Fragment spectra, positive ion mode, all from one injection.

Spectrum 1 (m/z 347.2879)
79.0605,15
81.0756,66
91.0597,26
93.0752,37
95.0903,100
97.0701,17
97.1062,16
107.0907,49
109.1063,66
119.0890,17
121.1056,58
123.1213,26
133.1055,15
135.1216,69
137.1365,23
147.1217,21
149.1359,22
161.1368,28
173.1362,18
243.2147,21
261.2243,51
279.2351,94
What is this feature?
No annotation. RT = 5.5 min

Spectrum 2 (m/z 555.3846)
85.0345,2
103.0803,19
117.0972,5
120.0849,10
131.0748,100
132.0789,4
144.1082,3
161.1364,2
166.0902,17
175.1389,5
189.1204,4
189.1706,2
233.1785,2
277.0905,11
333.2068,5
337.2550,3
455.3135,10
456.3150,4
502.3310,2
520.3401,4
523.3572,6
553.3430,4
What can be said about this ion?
Candidate ion formulas, none certain: C30H55N2O5S+ 0.09. RT = 5.5 min

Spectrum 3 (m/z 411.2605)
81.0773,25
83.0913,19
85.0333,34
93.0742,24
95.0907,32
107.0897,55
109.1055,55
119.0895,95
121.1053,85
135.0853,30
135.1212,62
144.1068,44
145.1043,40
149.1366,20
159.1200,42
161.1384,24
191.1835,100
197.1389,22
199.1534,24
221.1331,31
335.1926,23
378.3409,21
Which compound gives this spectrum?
Not annotated. RT = 6.0 min

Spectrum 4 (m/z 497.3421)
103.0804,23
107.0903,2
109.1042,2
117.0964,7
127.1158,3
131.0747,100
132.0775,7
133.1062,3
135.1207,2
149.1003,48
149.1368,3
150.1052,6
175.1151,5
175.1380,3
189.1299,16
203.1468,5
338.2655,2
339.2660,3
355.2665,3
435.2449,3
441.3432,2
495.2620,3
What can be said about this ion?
Candidate ion formulas, none certain: C27H49N2O4S+ 0.13. RT = 5.2 min

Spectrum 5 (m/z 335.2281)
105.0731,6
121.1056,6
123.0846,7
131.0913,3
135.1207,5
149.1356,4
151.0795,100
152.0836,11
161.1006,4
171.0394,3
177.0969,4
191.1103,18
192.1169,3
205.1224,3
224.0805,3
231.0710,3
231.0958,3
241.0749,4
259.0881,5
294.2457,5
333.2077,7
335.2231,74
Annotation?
Candidate ion formulas, none certain: C17H35O4S+ 0.10. RT = 6.1 min

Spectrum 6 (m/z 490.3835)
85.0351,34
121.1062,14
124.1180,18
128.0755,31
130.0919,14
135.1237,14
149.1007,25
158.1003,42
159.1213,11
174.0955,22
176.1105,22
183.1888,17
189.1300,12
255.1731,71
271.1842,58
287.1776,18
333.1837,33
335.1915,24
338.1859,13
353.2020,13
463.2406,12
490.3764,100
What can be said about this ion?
Not annotated. RT = 5.4 min

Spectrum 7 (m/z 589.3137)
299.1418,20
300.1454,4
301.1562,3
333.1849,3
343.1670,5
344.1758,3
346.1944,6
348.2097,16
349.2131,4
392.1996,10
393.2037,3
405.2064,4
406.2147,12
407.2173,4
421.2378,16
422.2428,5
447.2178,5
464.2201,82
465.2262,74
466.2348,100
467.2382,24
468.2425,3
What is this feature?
Candidate ion formulas, none certain: C31H45N2O9+ 0.14. RT = 4.9 min

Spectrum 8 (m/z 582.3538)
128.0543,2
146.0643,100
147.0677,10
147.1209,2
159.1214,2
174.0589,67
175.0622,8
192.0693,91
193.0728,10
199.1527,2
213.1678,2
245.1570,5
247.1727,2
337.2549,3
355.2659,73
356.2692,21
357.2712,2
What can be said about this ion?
Ion formula probably C30H50N3O6S+. The selected precursor is its M+2 isotope peak. Estimated probability 0.55. RT = 6.3 min

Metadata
Organism: Mus musculus
MS platform: impact
Extract: 50% methanol
Infection phase: post
Treatment: Trypanosoma cruzi infection (CL+Luc)
Method: LC-MS C18 positive ESI, maXis Impact
Material: feces
Latitude and longitude as deposited: 32.84 N, 117.26 W
Health: Chagas disease (infected)
Time: day 28 post-infection
MassIVE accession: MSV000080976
